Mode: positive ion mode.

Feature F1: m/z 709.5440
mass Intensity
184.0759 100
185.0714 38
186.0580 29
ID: Formula candidates: C37H78N2O8P+, score 0.14. Retention 52.1 min.

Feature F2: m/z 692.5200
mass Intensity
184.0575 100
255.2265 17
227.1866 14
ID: Tentative composition C37H75NO8P+. This scan alone may not settle the call. Retention 49.4 min.

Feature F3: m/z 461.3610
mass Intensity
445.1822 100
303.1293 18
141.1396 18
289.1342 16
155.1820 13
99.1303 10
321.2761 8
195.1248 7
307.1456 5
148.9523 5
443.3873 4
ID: The ion is C29H49O4+. This scan alone may not settle the call. Some main peaks are unassigned, so the spectrum may be mixed. Retention 51.7 min.

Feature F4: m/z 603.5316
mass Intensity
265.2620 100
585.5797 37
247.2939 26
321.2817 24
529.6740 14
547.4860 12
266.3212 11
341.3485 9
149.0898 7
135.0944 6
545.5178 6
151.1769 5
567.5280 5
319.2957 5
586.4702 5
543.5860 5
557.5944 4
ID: Tentative composition C39H71O4+. Retention 51.3 min.

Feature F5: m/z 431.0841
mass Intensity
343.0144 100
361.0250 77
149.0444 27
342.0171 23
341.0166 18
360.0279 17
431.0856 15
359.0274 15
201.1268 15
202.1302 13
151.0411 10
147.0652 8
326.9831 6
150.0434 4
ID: Likely metal adduct ion. Retention 50.8 min.

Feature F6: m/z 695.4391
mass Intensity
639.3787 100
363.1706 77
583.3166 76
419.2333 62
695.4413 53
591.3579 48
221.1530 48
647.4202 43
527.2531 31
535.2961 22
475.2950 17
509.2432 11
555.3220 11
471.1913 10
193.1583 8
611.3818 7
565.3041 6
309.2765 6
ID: Neutral losses: C4H8 to 639.3787. Formula candidates: C42H64O6P+, score 0.55. If right, neutral C42H63O6P, [M+H]+. Under C42H64O6P+: assigned ions: 647.4202 C41H60O4P+, 639.3787 C38H56O6P+, 611.3818 C37H56O5P+, 591.3579 C37H52O4P+, 583.3166 C34H48O6P+, 565.3041 C34H46O5P+, 555.3220 C33H48O5P+, 535.2961 C33H44O4P+, 527.2531 C30H40O6P+, 509.2432 C30H38O5P+, 475.2950 C28H44O4P+, 471.1913 C26H32O6P+, 419.2333 C24H36O4P+, 363.1706 C20H28O4P+, 221.1530 C14H21O2+, 193.1583 C13H21O+. Retention 50.2 min.

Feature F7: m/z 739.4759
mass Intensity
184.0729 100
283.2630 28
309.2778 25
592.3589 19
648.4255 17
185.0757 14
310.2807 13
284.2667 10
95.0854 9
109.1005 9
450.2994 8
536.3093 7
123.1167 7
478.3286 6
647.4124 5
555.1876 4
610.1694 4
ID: Low-mass fragments fit 123.1167 C9H15+, 109.1005 C8H13+, 95.0854 C7H11+. Retention 52.1 min.

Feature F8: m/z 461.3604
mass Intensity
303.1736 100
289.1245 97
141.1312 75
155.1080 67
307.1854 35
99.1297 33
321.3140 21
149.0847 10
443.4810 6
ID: Tentative composition C29H49O4+. This scan alone may not settle the call. Some main peaks are unassigned, so the spectrum may be mixed. Retention 49.6 min.

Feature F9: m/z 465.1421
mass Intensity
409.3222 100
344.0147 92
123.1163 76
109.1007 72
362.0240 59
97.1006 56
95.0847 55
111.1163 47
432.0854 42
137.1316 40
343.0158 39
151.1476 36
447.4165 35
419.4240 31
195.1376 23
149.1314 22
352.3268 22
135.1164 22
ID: Low-mass fragments fit 151.1476 C11H19+, 149.1314 C11H17+, 137.1316 C10H17+, 135.1164 C10H15+, 123.1163 C9H15+, 111.1163 C8H15+, 109.1007 C8H13+, 97.1006 C7H13+, 95.0847 C7H11+. Retention 49.7 min.

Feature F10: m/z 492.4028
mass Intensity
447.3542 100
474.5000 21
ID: Tentative composition C30H54NO4+. This scan alone may not settle the call. Some main peaks are unassigned, so the spectrum may be mixed. Retention 52.0 min.

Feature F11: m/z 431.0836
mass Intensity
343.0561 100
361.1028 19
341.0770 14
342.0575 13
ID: Formula candidates: C18H20KN2O8+, score 0.21. Retention 51.8 min.

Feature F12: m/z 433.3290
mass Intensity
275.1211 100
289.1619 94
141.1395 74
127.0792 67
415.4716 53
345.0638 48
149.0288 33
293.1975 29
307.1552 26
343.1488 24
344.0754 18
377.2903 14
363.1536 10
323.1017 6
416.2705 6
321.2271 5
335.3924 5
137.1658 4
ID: Tentative composition C27H45O4+. This scan alone may not settle the call. Retention 50.1 min.

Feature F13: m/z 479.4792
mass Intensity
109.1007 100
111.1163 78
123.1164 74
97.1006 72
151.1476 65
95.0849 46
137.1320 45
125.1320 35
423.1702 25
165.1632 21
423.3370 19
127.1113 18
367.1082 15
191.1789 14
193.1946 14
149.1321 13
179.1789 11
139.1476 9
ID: Tentative composition C32H63O2+. This scan alone may not settle the call. Retention 49.9 min.
Peak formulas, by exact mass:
- 95.0849 C7H11+
- 97.1006 C7H13+
- 109.1007 C8H13+
- 111.1163 C8H15+
- 123.1164 C9H15+
- 125.1320 C9H17+
- 127.1113 C8H15O+
- 137.1320 C10H17+
- 139.1476 C10H19+
- 149.1321 C11H17+
- 151.1476 C11H19+
- 165.1632 C12H21+
- 179.1789 C13H23+
- 191.1789 C14H23+
- 193.1946 C14H25+

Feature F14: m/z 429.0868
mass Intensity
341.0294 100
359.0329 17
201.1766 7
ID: Likely siloxane background ion. This scan alone may not settle the call. Retention 50.7 min.

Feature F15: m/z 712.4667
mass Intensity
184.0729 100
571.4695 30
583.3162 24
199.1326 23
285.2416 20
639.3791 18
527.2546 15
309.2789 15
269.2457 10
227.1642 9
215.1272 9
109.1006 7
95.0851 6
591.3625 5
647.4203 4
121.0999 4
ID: Low-mass fragments fit 109.1006 C8H13+, 95.0851 C7H11+. Formula candidates: C42H67NO6P+, score 0.38. Retention 50.0 min.

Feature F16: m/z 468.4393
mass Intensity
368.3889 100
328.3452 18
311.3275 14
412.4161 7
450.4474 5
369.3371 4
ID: Tentative composition C29H58NO3+. Retention 51.9 min.

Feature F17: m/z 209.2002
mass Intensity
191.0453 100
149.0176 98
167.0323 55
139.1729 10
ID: The ion is C13H25N2+. This scan alone may not settle the call. Some main peaks are unassigned, so the spectrum may be mixed. Retention 51.0 min.

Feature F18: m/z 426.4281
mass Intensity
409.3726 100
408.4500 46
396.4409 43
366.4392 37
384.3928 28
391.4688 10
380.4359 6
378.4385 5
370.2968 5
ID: Tentative composition C27H56NO2+. This scan alone may not settle the call. Some main peaks are unassigned, so the spectrum may be mixed. Retention 49.8 min.

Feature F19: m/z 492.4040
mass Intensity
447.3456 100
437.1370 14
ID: Formula candidates: C30H54NO4+, score 0.14. Retention 50.6 min.

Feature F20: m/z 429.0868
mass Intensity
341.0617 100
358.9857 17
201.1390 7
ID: Likely siloxane background ion. This scan alone may not settle the call. Retention 49.6 min.

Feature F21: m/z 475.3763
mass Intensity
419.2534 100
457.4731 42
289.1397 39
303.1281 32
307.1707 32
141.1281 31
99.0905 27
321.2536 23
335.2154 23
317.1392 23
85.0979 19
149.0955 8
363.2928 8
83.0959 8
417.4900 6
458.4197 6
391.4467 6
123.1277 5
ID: Tentative composition C30H51O4+. This scan alone may not settle the call. Some main peaks are unassigned, so the spectrum may be mixed. Retention 50.5 min.

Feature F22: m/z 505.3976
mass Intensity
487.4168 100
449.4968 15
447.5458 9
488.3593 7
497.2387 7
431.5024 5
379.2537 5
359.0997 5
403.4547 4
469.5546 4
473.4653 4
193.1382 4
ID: Tentative composition C30H53N2O4+. This scan alone may not settle the call. Retention 50.2 min.

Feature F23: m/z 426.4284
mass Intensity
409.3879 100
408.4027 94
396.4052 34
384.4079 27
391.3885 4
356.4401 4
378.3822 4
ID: Tentative composition C27H56NO2+. Some main peaks are unassigned, so the spectrum may be mixed. Retention 50.9 min.

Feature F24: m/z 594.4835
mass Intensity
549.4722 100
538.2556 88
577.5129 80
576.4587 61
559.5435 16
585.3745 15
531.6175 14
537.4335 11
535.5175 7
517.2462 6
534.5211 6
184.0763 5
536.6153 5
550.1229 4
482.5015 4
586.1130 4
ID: The ion is C32H69NO6P+. This scan alone may not settle the call. Some main peaks are unassigned, so the spectrum may be mixed. Retention 49.5 min.

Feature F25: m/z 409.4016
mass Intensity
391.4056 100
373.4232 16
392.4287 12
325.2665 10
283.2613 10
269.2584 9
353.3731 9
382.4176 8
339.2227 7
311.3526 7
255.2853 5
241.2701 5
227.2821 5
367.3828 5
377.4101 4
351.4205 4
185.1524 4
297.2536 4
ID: The ion is C27H53O2+. This scan alone may not settle the call. Some main peaks are unassigned, so the spectrum may be mixed. Retention 50.4 min.

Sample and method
Organism or sample type: Homo sapiens
Instrument: LTQ Orbitrap Velos
Material: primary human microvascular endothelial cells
Treatment: icMERS-CoV infection
Method: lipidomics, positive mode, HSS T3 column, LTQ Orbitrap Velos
Time: 24 h
Extract: MPLEx chloroform phase (lipids)
Title: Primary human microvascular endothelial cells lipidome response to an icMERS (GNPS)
